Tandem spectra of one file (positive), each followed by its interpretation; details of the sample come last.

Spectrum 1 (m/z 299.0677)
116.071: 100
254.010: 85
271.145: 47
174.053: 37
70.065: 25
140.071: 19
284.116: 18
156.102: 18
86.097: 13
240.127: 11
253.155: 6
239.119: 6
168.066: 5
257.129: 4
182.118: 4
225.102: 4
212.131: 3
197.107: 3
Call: Precursor loses C2H7N to 254.010. Small ions: 116.071 C5H10NO2+, 86.097 C5H12N+, 70.065 C4H8N+. Possible markers: 70.065 (proline immonium). No confident formula. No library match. The spectrum may be mixed. Observed at 103 s. Collision energy 30.

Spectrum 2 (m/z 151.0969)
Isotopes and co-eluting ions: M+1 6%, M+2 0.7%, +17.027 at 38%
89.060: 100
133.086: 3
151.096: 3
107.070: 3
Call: [M+H]+ of C6H14O4, probably Triethylene glycol, OCCOCCOCCO. Observed at 104 s. Collision energy 30.
Annotated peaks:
  89.060: C4H9O2+ (*CCOCCO)
  151.096: C6H15O4+ precursor
Structure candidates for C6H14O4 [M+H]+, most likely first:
  Triethylene glycol, OCCOCCOCCO 0.81
  other 0.19

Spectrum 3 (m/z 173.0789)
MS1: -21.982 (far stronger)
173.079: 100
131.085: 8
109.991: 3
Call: Composition C6H14NaO4+; not identified further. This ion alone may not settle the call. Observed at 104 s. Collision energy 30.

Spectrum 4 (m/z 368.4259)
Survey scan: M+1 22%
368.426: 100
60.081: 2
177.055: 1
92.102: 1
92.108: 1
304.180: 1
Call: Likely formula C25H54N ([M]+, ion C25H54N+). Observed at 105 s. Collision energy 30.

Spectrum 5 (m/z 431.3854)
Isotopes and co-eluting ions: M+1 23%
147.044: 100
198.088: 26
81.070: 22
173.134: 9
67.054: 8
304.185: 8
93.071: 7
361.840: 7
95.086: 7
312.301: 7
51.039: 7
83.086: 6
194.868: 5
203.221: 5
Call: Best ion formula, uncertain: C24H51N2O4+. This scan alone may not settle the call. Observed at 106 s. Collision energy 30.

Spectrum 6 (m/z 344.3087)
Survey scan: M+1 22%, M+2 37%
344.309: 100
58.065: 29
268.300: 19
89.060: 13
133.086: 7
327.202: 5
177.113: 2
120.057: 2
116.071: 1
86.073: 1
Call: Small ions: 133.086 C6H13O3+, 89.060 C4H9O2+, 58.065 C3H8N+. Possible markers: 133.086 (polyethylene glycol unit), 89.060 (polyethylene glycol unit). No confident formula. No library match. Observed at 106 s. Collision energy 30.

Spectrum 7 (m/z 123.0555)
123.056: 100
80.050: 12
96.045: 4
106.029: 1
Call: [M+H]+ of C6H6N2O, probably Nicotinamide, NC(=O)c1cccnc1. The spectrum may be mixed. Observed at 106 s. Collision energy 30.
Annotated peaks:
  80.050: C5H6N+
  96.045: C5H6NO+
  106.029: C6H4NO+
  123.056: C6H7N2O+ precursor
Structure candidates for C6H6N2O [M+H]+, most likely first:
  Nicotinamide, NC(=O)c1cccnc1 0.88
  other 0.12

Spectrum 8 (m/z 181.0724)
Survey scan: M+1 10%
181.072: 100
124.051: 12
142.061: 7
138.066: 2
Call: [M+H]+ of C7H8N4O2, probably Theophylline, Cn1c(=O)c2[nH]cnc2n(C)c1=O. Observed at 107 s. Collision energy 30.
Annotated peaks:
  124.051: C5H6N3O+
  138.066: C6H8N3O+
  142.061: C5H8N3O2+
  181.072: C7H9N4O2+ precursor
Structure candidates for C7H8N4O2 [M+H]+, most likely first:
  Theophylline, Cn1c(=O)c2[nH]cnc2n(C)c1=O 0.75
  Paraxanthine, Cn1c(O)nc2ncn(C)c2c1=O 0.09
  1,9-dimethyl-3H-purine-2,6-dione, Cn1c(=O)[nH]c2c(ncn2C)c1=O 0.04
  other 0.12

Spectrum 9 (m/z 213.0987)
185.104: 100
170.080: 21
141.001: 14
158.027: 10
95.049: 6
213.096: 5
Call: Precursor loses CO to 185.104. Small ions: 95.049 C6H7O+. No confident formula. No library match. Observed at 107 s. Collision energy 30.

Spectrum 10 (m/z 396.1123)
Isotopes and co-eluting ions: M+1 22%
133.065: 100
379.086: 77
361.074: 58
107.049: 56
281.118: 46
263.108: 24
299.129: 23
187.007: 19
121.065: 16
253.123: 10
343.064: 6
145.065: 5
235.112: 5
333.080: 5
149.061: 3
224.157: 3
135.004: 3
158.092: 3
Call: Tentatively Enterolactone 3''-sulfate, O=C1OCC(Cc2cccc(OS(=O)(=O)O)c2)C1Cc1cccc(O)c1 or a related isomer (C18H18O7S, [M+NH4]+). Likely class: Furanoid lignans. Observed at 108 s. Collision energy 30.
Annotated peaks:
  107.049: C7H7O+
  121.065: C8H9O+
  133.065: C9H9O+
  145.065: C10H9O+
  187.007: C7H7O4S+
  235.112: C17H15O+
  253.123: C17H17O2+
  299.129: C18H19O4+
  333.080: C17H17O5S+
  343.064: C18H15O5S+
  361.074: C18H17O6S+
  379.086: C18H19O7S+
Structure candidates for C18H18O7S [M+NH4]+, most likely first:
  Enterolactone 3'-sulfate, O=C1OCC(Cc2cccc(O)c2)C1Cc1cccc(OS(=O)(=O)O)c1 0.30
  Enterolactone 3''-sulfate, O=C1OCC(Cc2cccc(OS(=O)(=O)O)c2)C1Cc1cccc(O)c1 0.26
  other 0.44

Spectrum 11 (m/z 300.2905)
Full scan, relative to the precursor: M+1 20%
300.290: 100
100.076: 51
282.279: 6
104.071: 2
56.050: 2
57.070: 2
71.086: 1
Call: Likely the lipid SPB 18:1;O2 (C18H37NO2, [M+H]+). Observed at 108 s. Collision energy 30.
Annotated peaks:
  100.076: C5H10NO+
  282.279: C18H36NO+
  300.290: C18H38NO2+ precursor

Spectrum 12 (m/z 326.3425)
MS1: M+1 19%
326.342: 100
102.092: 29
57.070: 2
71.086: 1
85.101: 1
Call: Tentatively 4-hexadecyl-4-methylmorpholin-4-ium, CCCCCCCCCCCCCCCC[N+]1(C)CCOCC1 or a related isomer (C21H44NO, [M]+). Observed at 108 s. Collision energy 30.
Annotated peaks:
  57.070: C4H9+
  71.086: C5H11+
  102.092: C5H12NO+
  326.342: C21H44NO+ precursor
Structure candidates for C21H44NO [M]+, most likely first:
  4-hexadecyl-4-methylmorpholin-4-ium, CCCCCCCCCCCCCCCC[N+]1(C)CCOCC1 0.65
  other 0.35

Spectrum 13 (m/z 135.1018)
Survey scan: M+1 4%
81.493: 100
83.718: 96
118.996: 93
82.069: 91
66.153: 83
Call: Composition C6H15O3+; not identified further. This scan alone may not settle the call. Much of the strong signal is not assigned to this ion. Observed at 108 s. Collision energy 30.

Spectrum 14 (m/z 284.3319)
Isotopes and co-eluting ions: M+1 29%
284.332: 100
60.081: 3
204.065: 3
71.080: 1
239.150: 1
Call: [M]+ of C19H42N; probably cetrimonium, CCCCCCCCCCCCCCCC[N+](C)(C)C or a near isomer. Observed at 110 s. Collision energy 30.

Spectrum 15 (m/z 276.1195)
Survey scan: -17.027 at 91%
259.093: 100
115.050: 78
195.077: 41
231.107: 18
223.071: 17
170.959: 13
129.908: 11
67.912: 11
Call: Precursor loses NH3 to 259.093. Small ions: 115.050 C4H7N2O2+. No confident formula. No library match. Observed at 110 s. Collision energy 30.

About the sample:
Instrument: Thermo Q Exactive Plus Orbitrap
Study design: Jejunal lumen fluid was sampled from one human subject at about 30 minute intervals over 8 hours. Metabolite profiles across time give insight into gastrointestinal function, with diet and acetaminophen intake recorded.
Method: HILIC, positive mode
Run type: pooled QC
Run details: material: Jejunum
Title: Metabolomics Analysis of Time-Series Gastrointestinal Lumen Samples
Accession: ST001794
